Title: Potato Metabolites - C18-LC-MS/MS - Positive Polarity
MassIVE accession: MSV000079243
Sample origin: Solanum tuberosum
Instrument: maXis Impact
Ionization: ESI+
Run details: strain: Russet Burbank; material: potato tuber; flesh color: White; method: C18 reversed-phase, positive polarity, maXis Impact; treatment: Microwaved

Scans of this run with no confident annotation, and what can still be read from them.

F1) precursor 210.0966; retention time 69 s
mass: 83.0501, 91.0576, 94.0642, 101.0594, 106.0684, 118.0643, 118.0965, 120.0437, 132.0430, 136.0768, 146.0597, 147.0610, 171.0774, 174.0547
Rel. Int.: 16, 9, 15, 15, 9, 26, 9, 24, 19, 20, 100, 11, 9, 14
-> [M+H]+ of C10H12N2O3; best candidate, uncertain: Kynurenine, Nc1ccccc1C(=O)CC(N)C(=O)O. The selected precursor is its M+1 isotope peak. Confidence 0.63.

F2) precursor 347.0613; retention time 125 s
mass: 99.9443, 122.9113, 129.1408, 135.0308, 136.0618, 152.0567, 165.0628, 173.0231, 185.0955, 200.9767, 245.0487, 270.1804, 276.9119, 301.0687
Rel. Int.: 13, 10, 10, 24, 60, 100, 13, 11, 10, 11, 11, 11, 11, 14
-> Ranked ion formulas (unconfirmed): C10H17N2NaO8P+, score 0.20.

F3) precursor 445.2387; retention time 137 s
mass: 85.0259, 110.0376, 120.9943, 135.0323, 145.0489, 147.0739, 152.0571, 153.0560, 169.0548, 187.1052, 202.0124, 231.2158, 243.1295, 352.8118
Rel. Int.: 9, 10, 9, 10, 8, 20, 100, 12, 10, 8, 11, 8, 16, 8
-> No confident match or formula.

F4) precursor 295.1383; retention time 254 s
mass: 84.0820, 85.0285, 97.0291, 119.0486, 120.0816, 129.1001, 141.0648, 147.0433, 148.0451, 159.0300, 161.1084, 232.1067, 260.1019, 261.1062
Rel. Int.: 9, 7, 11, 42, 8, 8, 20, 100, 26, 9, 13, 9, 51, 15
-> Ranked ion formulas (unconfirmed): C13H19N4O4+, score 0.17. Mass differences fit H2O + NH3 to 260.1019. Fragments with one fitting formula: 97.0291 C5H5O2+, 85.0285 C4H5O2+.

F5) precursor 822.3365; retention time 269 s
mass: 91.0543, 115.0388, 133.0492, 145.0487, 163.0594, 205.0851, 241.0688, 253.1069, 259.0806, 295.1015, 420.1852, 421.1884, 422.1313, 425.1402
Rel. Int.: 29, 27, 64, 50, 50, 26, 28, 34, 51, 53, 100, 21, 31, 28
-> Fragments with one fitting formula: 115.0388 C5H7O3+, 91.0543 C7H7+. Often a marker: 91.0543 (benzyl or tropylium); isomers are possible.

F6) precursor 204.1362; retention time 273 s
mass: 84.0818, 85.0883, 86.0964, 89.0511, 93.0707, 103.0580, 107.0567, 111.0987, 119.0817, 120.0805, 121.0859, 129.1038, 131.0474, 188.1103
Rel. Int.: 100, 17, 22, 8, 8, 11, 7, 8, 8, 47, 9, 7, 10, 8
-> Fragments with one fitting formula: 93.0707 C7H9+, 86.0964 C5H12N+, 84.0818 C5H10N+. Often a marker: 86.0964 (leucine or isoleucine immonium), 84.0818 (lysine or pipecolate immonium); isomers are possible.

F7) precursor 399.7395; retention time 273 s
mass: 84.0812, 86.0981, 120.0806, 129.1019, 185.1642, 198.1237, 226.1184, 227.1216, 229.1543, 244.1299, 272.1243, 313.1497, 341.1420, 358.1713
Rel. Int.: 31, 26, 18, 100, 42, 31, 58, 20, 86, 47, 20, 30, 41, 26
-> Fragments with one fitting formula: 84.0812 C5H10N+. Often a marker: 84.0812 (lysine or pipecolate immonium); isomers are possible.

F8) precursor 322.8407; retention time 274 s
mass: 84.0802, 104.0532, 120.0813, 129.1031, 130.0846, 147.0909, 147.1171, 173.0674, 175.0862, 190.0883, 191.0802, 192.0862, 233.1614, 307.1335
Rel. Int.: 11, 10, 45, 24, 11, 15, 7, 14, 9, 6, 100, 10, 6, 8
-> Fragments with one fitting formula: 84.0802 C5H10N+.

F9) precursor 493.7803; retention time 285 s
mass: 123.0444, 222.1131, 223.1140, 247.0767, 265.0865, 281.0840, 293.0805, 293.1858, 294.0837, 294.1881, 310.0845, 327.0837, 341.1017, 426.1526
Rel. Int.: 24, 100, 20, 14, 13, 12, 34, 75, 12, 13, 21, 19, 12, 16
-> Fragments with one fitting formula: 123.0444 C7H7O2+.

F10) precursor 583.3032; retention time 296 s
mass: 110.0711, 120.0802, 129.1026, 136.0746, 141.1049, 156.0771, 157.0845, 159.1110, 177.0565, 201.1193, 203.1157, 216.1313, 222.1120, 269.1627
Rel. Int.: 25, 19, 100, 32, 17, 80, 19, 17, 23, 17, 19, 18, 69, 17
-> Not annotated.

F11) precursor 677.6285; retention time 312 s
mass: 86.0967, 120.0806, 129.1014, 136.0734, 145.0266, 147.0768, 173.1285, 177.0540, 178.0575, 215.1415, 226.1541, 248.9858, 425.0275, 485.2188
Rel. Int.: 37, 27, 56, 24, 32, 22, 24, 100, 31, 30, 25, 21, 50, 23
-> Fragments with one fitting formula: 86.0967 C5H12N+. Often a marker: 86.0967 (leucine or isoleucine immonium); isomers are possible.

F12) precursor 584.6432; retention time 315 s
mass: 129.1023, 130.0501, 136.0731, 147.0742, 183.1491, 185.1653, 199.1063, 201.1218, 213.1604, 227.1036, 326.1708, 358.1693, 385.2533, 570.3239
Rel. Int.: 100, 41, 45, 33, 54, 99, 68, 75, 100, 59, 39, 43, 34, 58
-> Fragments with one fitting formula: 130.0501 C5H8NO3+.

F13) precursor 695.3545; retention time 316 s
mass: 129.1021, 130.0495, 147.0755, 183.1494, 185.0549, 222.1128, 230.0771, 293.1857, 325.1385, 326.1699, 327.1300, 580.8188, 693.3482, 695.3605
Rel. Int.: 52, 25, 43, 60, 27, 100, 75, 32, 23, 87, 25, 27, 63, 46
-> Fragments with one fitting formula: 147.0755 C5H11N2O3+, 130.0495 C5H8NO3+.

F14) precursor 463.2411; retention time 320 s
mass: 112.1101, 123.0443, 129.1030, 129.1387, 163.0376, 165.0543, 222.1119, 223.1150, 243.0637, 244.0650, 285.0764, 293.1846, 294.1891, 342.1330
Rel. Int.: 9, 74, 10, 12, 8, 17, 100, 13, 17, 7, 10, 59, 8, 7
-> Fragments with one fitting formula: 129.1387 C7H17N2+.

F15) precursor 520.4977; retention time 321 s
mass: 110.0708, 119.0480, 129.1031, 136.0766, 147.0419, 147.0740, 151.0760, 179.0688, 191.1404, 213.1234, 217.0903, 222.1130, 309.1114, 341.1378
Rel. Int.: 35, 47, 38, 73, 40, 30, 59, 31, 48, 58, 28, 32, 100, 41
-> Fragments with one fitting formula: 136.0766 C8H10NO+, 110.0708 C5H8N3+. Often a marker: 136.0766 (tyrosine immonium), 110.0708 (histidine immonium); isomers are possible.
